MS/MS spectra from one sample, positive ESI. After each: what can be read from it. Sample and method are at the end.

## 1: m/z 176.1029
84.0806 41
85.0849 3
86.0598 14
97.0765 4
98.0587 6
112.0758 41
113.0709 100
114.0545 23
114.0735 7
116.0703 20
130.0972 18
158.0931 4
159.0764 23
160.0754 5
[M+H]+ of C6H13N3O3, probably Citrulline, NC(=O)NCCCC(N)C(=O)O. Likely class: Carboxylic acids and derivatives. Estimated probability 0.79. RT 0.5 min.
Possible structures for C6H13N3O3 [M+H]+ (probability): Citrulline, NC(=O)NCCCC(N)C(=O)O 0.79 | none of these 0.21
Peaks: 84.0806 C5H10N+ loss of CH4N2O3 | 86.0598 C4H8NO+ loss of C2H6N2O2 | 97.0765 C5H9N2+ loss of CH5NO3 | 113.0709 C5H9N2O+ loss of CH5NO2 | 114.0545 C5H8NO2+ loss of CH6N2O | 116.0703 C5H10NO2+ (piece *CCCC(N)C(=O)O) | 130.0972 C5H12N3O+ loss of CH2O2 | 159.0764 C6H11N2O3+ loss of NH3

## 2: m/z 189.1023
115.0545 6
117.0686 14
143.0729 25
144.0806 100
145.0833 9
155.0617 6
[M+H]+ of C11H12N2O; best candidate, uncertain: N-[2-(1H-indol-3-yl)ethyl]formamide, O=CNCCc1c[nH]c2ccccc12. Likely class: Indoles and derivatives. Estimated probability 0.55. RT 4.1 min.
Possible structures for C11H12N2O [M+H]+ (probability): N-[2-(1H-indol-3-yl)ethyl]formamide, O=CNCCc1c[nH]c2ccccc12 0.55 | N-[1-(1H-indol-3-yl)ethyl]formamide, CC(NC=O)c1c[nH]c2ccccc12 0.06 | none of these 0.39
Peaks: 115.0545 C9H7+ loss of C2H6N2O | 143.0729 C10H9N+• | 144.0806 C10H10N+ loss of CH3NO

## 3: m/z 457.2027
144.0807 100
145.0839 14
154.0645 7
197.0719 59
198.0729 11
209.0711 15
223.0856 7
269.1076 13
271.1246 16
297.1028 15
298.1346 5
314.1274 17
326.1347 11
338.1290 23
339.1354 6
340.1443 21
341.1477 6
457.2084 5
Best ion formula, uncertain: C30H25N4O+. Estimated probability 0.58. RT 6.7 min.
Peaks: 144.0807 C10H10N+ | 154.0645 C11H8N+ | 209.0711 C13H9N2O+ | 223.0856 C14H11N2O+ | 269.1076 C19H13N2+ | 297.1028 C20H13N2O+ | 314.1274 C20H16N3O+ | 338.1290 C22H16N3O+ | 340.1443 C22H18N3O+

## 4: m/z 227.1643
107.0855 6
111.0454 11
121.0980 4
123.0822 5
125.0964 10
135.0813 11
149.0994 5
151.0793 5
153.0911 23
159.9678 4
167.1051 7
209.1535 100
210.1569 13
Best ion formula, uncertain: C13H23O3+. Another ion of the same compound would help confirm this. Estimated probability 0.78. RT 5.1 min.
Peaks: 107.0855 C8H11+ | 125.0964 C8H13O+ | 153.0911 C9H13O2+ loss of C4H10O | 209.1535 C13H21O2+ loss of H2O

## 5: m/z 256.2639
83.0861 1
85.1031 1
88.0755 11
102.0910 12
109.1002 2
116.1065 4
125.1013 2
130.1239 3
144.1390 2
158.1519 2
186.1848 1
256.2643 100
Likely Palmitamide, CCCCCCCCCCCCCCCC(N)=O or a close isomer (C16H33NO, [M+H]+). Likely class: Fatty Acyls. Estimated probability 0.76. RT 8.5 min.
Possible structures for C16H33NO [M+H]+ (probability): Palmitamide, CCCCCCCCCCCCCCCC(N)=O 0.76 | none of these 0.24
Peaks: 83.0861 C6H11+ | 88.0755 C4H10NO+ | 102.0910 C5H12NO+ | 109.1002 C8H13+ | 116.1065 C6H14NO+ | 144.1390 C8H18NO+ | 186.1848 C11H24NO+ loss of C5H10 | 256.2643 C16H34NO+ precursor

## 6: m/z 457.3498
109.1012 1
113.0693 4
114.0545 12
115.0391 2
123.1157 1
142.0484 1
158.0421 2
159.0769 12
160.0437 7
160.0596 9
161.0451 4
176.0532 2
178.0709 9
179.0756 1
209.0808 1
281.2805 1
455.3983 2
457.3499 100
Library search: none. Formula: undetermined. Small ions: 115.0391 C5H7O3+, 114.0545 C5H8NO2+, 109.1012 C8H13+. RT 8.6 min.

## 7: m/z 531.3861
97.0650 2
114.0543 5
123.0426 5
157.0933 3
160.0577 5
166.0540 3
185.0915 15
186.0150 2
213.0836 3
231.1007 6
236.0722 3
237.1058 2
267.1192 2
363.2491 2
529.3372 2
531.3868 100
Best ion formula, uncertain: C27H56NaO8+. Another ion of the same compound would help confirm this. RT 8.3 min.

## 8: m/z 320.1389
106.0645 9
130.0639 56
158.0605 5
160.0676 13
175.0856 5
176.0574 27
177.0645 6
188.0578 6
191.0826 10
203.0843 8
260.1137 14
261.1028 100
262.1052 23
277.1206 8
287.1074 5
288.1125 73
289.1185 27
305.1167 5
Likely formula C19H17N3O2 ([M+H]+, ion C19H18N3O2+). Estimated probability 0.77. RT 4.0 min.
Peaks: 106.0645 C7H8N+ | 158.0605 C10H8NO+ | 175.0856 C10H11N2O+ | 176.0574 C9H8N2O2+• | 177.0645 C9H9N2O2+ | 203.0843 C16H11+ | 261.1028 C17H13N2O+ loss of C2H5NO | 288.1125 C18H14N3O+ loss of CH4O

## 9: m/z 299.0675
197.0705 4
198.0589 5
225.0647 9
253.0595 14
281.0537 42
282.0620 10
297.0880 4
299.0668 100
Best ion formula, uncertain: C15H11N2O5+. Estimated probability 0.67. RT 3.1 min.
Peaks: 197.0705 C12H9N2O+ | 225.0647 C13H9N2O2+ loss of C2H2O3 | 253.0595 C14H9N2O3+ loss of CH2O2 | 281.0537 C15H9N2O4+ loss of H2O | 282.0620 C15H10N2O4+• | 299.0668 C15H11N2O5+ precursor

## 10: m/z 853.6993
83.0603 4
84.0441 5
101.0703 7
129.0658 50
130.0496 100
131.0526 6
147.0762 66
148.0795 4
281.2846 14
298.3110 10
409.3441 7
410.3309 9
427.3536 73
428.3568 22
Likely formula C24H46N2O4 ([2M+H]+, ion C48H93N4O8+). Another ion of the same compound would help confirm this. Estimated probability 0.83. RT 8.4 min.
Peaks: 84.0441 C4H6NO+ | 101.0703 C4H9N2O+ | 129.0658 C5H9N2O2+ | 130.0496 C5H8NO3+ | 147.0762 C5H11N2O3+ | 281.2846 C19H37O+ | 298.3110 C19H40NO+ | 427.3536 C24H47N2O4+

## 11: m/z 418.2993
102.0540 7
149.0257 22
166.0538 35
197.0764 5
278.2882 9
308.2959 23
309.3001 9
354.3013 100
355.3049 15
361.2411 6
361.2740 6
Best ion formula, uncertain: C22H44NO4S+. Likely class: Carboxylic acids and derivatives. Another ion of the same compound would help confirm this. Estimated probability 0.83. RT 7.8 min.
Peaks: 102.0540 C4H8NO2+ | 166.0538 C5H12NO3S+ | 354.3013 C21H40NO3+ loss of CH4OS | 361.2411 C19H37O4S+ loss of C3H7N

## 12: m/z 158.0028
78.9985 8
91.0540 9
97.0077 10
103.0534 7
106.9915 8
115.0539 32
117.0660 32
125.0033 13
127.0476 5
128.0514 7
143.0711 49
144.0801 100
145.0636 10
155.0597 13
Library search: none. Formula: undetermined. RT 2.1 min.

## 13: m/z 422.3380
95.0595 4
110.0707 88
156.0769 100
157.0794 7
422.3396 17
[M+H]+ of C24H43N3O3; a weak lead is 3-(1H-imidazol-5-yl)-2-(octadecanoylamino)propanoic acid, CCCCCCCCCCCCCCCCCC(=O)NC(Cc1cnc[nH]1)C(=O)O or something close to it. Likely class: Carboxylic acids and derivatives. Estimated probability 0.66. RT 7.0 min.
Possible structures for C24H43N3O3 [M+H]+ (probability): His-C18:0, CCCCCCCCCCCCCCCCCC(=O)NC(Cc1ncc[nH]1)C(=O)O 0.21 | 3-(1H-imidazol-5-yl)-2-(octadecanoylamino)propanoic acid, CCCCCCCCCCCCCCCCCC(=O)NC(Cc1cnc[nH]1)C(=O)O 0.12 | none of these 0.67
Peaks: 95.0595 C5H7N2+ | 110.0707 C5H8N3+ | 156.0769 C6H10N3O2+ | 422.3396 C24H44N3O3+ precursor

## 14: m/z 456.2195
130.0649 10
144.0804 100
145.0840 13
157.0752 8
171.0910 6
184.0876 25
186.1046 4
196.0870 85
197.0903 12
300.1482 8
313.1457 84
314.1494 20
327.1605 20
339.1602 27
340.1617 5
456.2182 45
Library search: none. Formula: undetermined. Small ions: 171.0910 C11H11N2+, 157.0752 C10H9N2+, 144.0804 C10H10N+, 130.0649 C9H8N+. RT 5.6 min.

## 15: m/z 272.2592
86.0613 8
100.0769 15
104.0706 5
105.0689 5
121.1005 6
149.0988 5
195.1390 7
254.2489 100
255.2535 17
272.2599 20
Composition C16H34NO2+; not identified further. Another ion of the same compound would help confirm this. RT 5.7 min.

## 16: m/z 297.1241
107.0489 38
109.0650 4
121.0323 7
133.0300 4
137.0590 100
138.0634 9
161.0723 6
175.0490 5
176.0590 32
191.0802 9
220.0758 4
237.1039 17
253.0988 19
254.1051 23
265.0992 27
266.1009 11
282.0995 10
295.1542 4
Best ion formula, uncertain: C17H17N2O3+. Estimated probability 0.67. RT 3.3 min.
Peaks: 107.0489 C7H7O+ | 109.0650 C7H9O+ | 137.0590 C8H9O2+ | 175.0490 C9H7N2O2+ | 191.0802 C10H11N2O2+ | 254.1051 C15H14N2O2+•

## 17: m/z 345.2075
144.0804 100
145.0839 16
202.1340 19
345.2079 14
Best ion formula, uncertain: C22H25N4+. Estimated probability 0.69. RT 4.9 min.
Peaks: 144.0804 C10H10N+ | 202.1340 C12H16N3+ | 345.2079 C22H25N4+ precursor

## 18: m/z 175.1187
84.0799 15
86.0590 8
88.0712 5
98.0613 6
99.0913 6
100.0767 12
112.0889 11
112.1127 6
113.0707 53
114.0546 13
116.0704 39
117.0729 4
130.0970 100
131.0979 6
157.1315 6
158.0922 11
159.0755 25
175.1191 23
[M+H]+ of C6H14N4O2, probably Arginine, NC(N)=NCCCC(N)C(=O)O. Likely class: Carboxylic acids and derivatives. Estimated probability 0.72. RT 0.4 min.
Possible structures for C6H14N4O2 [M+H]+ (probability): Arginine, NC(N)=NCCCC(N)C(=O)O 0.72 | 2-amino-5-(carbamoylamino)pentanamide, NC(=O)NCCCC(N)C(N)=O 0.05 | none of these 0.23
Peaks: 84.0799 C5H10N+ loss of CH5N3O2 | 86.0590 C4H8NO+ loss of C2H7N3O | 99.0913 C5H11N2+ loss of CH4N2O2 | 113.0707 C5H9N2O+ loss of CH6N2O | 114.0546 C5H8NO2+ loss of CH7N3 | 116.0704 C5H10NO2+ (piece *CCCC(N)C(=O)O) | 130.0970 C5H12N3O+ loss of CH3NO | 158.0922 C6H12N3O2+ loss of NH3 | 175.1191 C6H15N4O2+ precursor

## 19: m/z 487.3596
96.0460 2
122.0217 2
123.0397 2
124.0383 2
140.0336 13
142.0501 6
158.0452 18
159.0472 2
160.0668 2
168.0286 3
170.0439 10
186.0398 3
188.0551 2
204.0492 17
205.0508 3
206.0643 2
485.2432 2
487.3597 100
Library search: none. Formula: undetermined. Small ions: 142.0501 C6H8NO3+, 140.0336 C6H6NO3+. RT 8.3 min.

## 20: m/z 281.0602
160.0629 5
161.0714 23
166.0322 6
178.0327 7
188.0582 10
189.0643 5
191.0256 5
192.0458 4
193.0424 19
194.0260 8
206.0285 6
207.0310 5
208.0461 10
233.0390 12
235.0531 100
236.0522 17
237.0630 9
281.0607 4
Likely formula C12H12N2O4S ([M+H]+, ion C12H13N2O4S+). Estimated probability 0.82. RT 1.5 min.
Peaks: 161.0714 C9H9N2O+ | 166.0322 C8H8NOS+ | 178.0327 C9H8NOS+ | 193.0424 C9H9N2OS+ loss of C3H4O3 | 194.0260 C9H8NO2S+ loss of C3H5NO2 | 235.0531 C11H11N2O2S+ loss of CH2O2 | 281.0607 C12H13N2O4S+ precursor

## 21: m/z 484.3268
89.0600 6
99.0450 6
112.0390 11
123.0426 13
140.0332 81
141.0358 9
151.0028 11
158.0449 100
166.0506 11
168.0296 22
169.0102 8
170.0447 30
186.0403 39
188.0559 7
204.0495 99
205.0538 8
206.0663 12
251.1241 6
Best ion formula, uncertain: C26H46NO7+. Estimated probability 0.59. RT 8.3 min.
Peaks: 112.0390 C5H6NO2+ | 140.0332 C6H6NO3+ | 158.0449 C6H8NO4+ | 168.0296 C7H6NO4+ | 170.0447 C7H8NO4+ | 188.0559 C7H10NO5+ | 204.0495 C7H10NO6+ | 206.0663 C7H12NO6+

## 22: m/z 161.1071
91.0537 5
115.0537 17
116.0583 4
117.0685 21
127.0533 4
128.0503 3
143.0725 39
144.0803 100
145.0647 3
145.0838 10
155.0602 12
[M+H]+ of C10H12N2, probably Tryptamine, NCCc1c[nH]c2ccccc12. Likely class: Indoles and derivatives. Estimated probability 0.83. RT 2.3 min.
Possible structures for C10H12N2 [M+H]+ (probability): Tryptamine, NCCc1c[nH]c2ccccc12 0.83 | none of these 0.17
Peaks: 91.0537 C7H7+ loss of C3H6N2 | 115.0537 C9H7+ loss of CH6N2 | 143.0725 C10H9N+• | 144.0803 C10H10N+ loss of NH3

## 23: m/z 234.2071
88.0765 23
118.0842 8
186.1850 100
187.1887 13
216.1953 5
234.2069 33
[M+H]+ of C12H27NO3; best candidate, uncertain: N,N-bis(2-hydroxyethyl)octan-1-amine oxide, CCCCCCCC[N+]([O-])(CCO)CCO. Estimated probability 0.54. RT 4.2 min.
Possible structures for C12H27NO3 [M+H]+ (probability): N,N-bis(2-hydroxyethyl)octan-1-amine oxide, CCCCCCCC[N+]([O-])(CCO)CCO 0.54 | CCCCC(CC)C[N+]([O-])(CCO)CCO (in silico) 0.04 | none of these 0.42
Peaks: 88.0765 C4H10NO+ | 186.1850 C11H24NO+ loss of CH4O2 | 216.1953 C12H26NO2+ loss of H2O | 234.2069 C12H28NO3+ precursor

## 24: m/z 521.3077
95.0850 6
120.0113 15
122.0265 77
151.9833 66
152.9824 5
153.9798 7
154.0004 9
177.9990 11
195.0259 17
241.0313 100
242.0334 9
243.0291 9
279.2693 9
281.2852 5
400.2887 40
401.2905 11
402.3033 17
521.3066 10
Composition C25H49N2O5S2+; not identified further. Likely class: Carboxylic acids and derivatives. Estimated probability 0.99. RT 7.7 min.
Peaks: 95.0850 C7H11+ | 120.0113 C3H6NO2S+ | 122.0265 C3H8NO2S+ | 151.9833 C3H6NO2S2+ | 153.9798 C2H4NO5S+ | 177.9990 C5H8NO2S2+ | 400.2887 C22H42NO3S+ | 402.3033 C22H44NO3S+ | 521.3066 C25H49N2O5S2+ precursor

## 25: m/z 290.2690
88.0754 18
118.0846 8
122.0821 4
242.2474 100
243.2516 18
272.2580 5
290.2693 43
Likely formula C16H35NO3 ([M+H]+, ion C16H36NO3+). Likely class: Organonitrogen compounds. Estimated probability 0.81. RT 5.6 min.
Possible structures for C16H35NO3 [M+H]+ (probability): N,N-bis(2-hydroxyethyl)dodecan-1-amine oxide, CCCCCCCCCCCC[N+]([O-])(CCO)CCO 0.46 | none of these 0.54
Peaks: 88.0754 C4H10NO+ | 242.2474 C15H32NO+ loss of CH4O2 | 272.2580 C16H34NO2+ loss of H2O | 290.2693 C16H36NO3+ precursor

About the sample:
Mass spectrometer: maXis
Material: synthetic N-acyl amide mixture from C19:0 fatty acid
Method: LC-MS/MS positive mode, maXis Q-ToF
Run type: standard
Project: Synthetic mixtures of acyl amides
Keywords: acyl amides, lipid
